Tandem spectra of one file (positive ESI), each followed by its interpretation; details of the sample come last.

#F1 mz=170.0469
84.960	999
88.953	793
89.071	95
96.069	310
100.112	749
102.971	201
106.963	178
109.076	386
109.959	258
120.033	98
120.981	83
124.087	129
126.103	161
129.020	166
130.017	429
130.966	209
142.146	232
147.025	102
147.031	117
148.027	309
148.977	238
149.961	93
By mass alone: 109.076 C6H9N2+. No confident formula. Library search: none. Retention time: 12 s.

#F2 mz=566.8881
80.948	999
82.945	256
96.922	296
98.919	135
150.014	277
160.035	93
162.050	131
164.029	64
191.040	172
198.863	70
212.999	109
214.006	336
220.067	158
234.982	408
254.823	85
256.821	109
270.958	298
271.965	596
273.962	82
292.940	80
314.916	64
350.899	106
Reads as inorganic or metal-containing ion. Retention time: 15 s.

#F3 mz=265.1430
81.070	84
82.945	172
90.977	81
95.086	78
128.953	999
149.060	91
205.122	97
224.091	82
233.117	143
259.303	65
Tentative composition C15H21O4+. Some main peaks are unassigned, so the spectrum may be mixed. Retention time: 287 s.

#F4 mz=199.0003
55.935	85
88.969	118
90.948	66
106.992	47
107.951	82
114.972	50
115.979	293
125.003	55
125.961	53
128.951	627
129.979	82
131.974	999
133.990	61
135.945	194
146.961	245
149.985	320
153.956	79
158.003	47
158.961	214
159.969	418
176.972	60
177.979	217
Reads as inorganic or metal-containing ion. Retention time: 512 s.

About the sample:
Source: Homo sapiens
Instrument: Q Exactive
This injection: material: blood plasma
Title: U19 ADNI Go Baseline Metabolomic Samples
Tags: plasma
Accession: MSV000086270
